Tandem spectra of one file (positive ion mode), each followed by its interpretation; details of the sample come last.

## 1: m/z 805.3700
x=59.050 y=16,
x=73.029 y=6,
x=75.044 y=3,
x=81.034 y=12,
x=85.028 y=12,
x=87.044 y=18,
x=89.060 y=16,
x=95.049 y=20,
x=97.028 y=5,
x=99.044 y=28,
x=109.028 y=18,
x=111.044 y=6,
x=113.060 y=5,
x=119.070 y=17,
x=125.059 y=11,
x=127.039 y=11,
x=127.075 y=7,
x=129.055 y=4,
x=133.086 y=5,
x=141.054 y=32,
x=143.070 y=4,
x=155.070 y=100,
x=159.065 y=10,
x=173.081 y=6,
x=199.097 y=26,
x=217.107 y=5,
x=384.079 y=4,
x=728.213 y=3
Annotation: Low-mass fragments fit 155.070 C8H11O3+, 133.086 C6H13O3+, 119.070 C5H11O3+, 113.060 C6H9O2+, 111.044 C6H7O2+, 109.028 C6H5O2+, 99.044 C5H7O2+, 95.049 C6H7O+, 89.060 C4H9O2+, 87.044 C4H7O2+, 85.028 C4H5O2+, 81.034 C5H5O+, 73.029 C3H5O2+, 59.050 C3H7O+. Often a marker: 89.060 (polyethylene glycol unit); isomers are possible. Retention 4.9 min.

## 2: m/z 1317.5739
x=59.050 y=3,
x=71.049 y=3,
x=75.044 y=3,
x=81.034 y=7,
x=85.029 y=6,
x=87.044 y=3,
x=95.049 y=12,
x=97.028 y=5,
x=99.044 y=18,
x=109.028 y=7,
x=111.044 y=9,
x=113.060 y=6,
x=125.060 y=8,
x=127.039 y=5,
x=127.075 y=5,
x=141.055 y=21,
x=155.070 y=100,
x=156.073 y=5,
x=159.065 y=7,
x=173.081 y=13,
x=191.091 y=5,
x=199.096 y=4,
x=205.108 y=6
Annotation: Low-mass fragments fit 155.070 C8H11O3+, 141.055 C7H9O3+, 125.060 C7H9O2+, 113.060 C6H9O2+, 111.044 C6H7O2+, 109.028 C6H5O2+, 99.044 C5H7O2+, 95.049 C6H7O+, 85.029 C4H5O2+, 81.034 C5H5O+. Retention 4.9 min.

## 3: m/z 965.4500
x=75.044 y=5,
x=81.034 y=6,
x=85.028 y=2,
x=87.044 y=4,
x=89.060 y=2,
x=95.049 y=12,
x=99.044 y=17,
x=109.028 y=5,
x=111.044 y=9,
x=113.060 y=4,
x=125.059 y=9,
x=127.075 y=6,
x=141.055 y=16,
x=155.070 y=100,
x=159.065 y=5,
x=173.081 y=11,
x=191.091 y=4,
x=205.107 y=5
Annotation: Low-mass fragments fit 155.070 C8H11O3+, 141.055 C7H9O3+, 127.075 C7H11O2+, 111.044 C6H7O2+, 99.044 C5H7O2+, 95.049 C6H7O+, 81.034 C5H5O+, 75.044 C3H7O2+. Retention 4.9 min.

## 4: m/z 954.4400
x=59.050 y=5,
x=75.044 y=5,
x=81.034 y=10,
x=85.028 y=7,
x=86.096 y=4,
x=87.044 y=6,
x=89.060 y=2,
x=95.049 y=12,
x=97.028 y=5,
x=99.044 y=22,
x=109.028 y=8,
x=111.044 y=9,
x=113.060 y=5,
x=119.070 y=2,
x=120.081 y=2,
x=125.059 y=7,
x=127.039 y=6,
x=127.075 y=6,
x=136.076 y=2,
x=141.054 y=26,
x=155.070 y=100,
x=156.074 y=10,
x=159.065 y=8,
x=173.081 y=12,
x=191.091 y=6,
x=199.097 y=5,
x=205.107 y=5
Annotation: Low-mass fragments fit 155.070 C8H11O3+, 127.075 C7H11O2+, 127.039 C6H7O3+, 109.028 C6H5O2+, 99.044 C5H7O2+, 97.028 C5H5O2+, 95.049 C6H7O+, 87.044 C4H7O2+, 85.028 C4H5O2+, 81.034 C5H5O+, 59.050 C3H7O+. Retention 4.9 min.

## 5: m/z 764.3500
x=59.050 y=3,
x=73.029 y=4,
x=73.065 y=2,
x=75.044 y=4,
x=81.034 y=11 (C5H5O+),
x=85.028 y=12 (C4H5O2+),
x=87.044 y=11 (C4H7O2+),
x=89.060 y=19 (C4H9O2+),
x=95.049 y=17 (C6H7O+),
x=97.028 y=7 (C5H5O2+),
x=99.044 y=29 (C5H7O2+),
x=109.028 y=14 (C6H5O2+),
x=111.044 y=10 (C6H7O2+),
x=113.059 y=4 (C6H9O2+),
x=125.060 y=10 (C7H9O2+),
x=127.039 y=8 (C6H7O3+),
x=127.075 y=9 (C7H11O2+),
x=129.055 y=4,
x=133.086 y=9 (C6H13O3+),
x=141.055 y=28 (C7H9O3+),
x=155.070 y=100 (C8H11O3+),
x=156.074 y=8,
x=159.065 y=11 (C7H11O4+),
x=173.081 y=13 (C8H13O4+),
x=177.112 y=2,
x=191.092 y=4 (C8H15O5+),
x=205.108 y=2,
x=565.936 y=2
Annotation: C31H58NO20+; most likely C31H54O20 as [M+NH4]+. No structure assigned. Retention 4.9 min.

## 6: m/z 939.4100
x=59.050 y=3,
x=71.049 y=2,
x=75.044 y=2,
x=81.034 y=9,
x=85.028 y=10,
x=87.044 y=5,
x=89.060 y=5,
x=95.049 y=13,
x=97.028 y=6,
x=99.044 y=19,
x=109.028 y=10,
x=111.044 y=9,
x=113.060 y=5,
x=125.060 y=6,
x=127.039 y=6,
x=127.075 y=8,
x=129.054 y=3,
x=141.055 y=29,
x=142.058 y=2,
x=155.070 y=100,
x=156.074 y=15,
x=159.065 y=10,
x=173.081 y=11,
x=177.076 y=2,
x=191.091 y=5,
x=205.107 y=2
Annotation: Low-mass fragments fit 155.070 C8H11O3+, 141.055 C7H9O3+, 127.075 C7H11O2+, 127.039 C6H7O3+, 125.060 C7H9O2+, 111.044 C6H7O2+, 109.028 C6H5O2+, 99.044 C5H7O2+, 97.028 C5H5O2+, 95.049 C6H7O+, 87.044 C4H7O2+, 85.028 C4H5O2+, 81.034 C5H5O+. Retention 4.9 min.

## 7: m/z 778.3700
x=59.050 y=7 (C3H7O+),
x=73.029 y=3,
x=75.044 y=3,
x=81.033 y=11 (C5H5O+),
x=85.028 y=9 (C4H5O2+),
x=87.044 y=7 (C4H7O2+),
x=89.060 y=11 (C4H9O2+),
x=95.049 y=14 (C6H7O+),
x=97.028 y=5 (C5H5O2+),
x=99.044 y=22 (C5H7O2+),
x=109.028 y=6 (C6H5O2+),
x=111.044 y=6 (C6H7O2+),
x=113.060 y=3,
x=119.070 y=2,
x=125.060 y=7 (C7H9O2+),
x=127.039 y=3,
x=127.075 y=6 (C7H11O2+),
x=133.086 y=6 (C6H13O3+),
x=141.054 y=20 (C7H9O3+),
x=155.070 y=100 (C8H11O3+),
x=156.074 y=3,
x=159.065 y=8 (C7H11O4+),
x=173.081 y=9 (C8H13O4+),
x=191.091 y=3,
x=205.107 y=3
Annotation: Ion formula probably C32H60NO20+. Retention 4.9 min.

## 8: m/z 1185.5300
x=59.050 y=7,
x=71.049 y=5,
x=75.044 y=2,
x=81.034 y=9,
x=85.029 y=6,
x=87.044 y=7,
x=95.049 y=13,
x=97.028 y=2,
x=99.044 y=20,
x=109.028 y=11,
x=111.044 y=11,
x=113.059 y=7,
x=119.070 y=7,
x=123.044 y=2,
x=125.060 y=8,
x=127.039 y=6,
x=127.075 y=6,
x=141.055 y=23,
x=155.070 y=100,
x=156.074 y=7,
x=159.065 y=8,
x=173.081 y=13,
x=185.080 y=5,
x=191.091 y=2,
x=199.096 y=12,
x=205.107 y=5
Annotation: Low-mass fragments fit 155.070 C8H11O3+, 141.055 C7H9O3+, 127.075 C7H11O2+, 127.039 C6H7O3+, 125.060 C7H9O2+, 119.070 C5H11O3+, 109.028 C6H5O2+, 99.044 C5H7O2+, 95.049 C6H7O+, 87.044 C4H7O2+, 85.029 C4H5O2+, 81.034 C5H5O+, 59.050 C3H7O+. Retention 4.9 min.

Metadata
Source: Homo sapiens
MS platform: Q Exactive
Preparation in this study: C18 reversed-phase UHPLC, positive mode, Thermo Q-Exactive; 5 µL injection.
Time: 19:00
Method: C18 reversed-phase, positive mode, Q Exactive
Data set: SEED - - part 1 Jan 2018
Keywords: SEED, Human
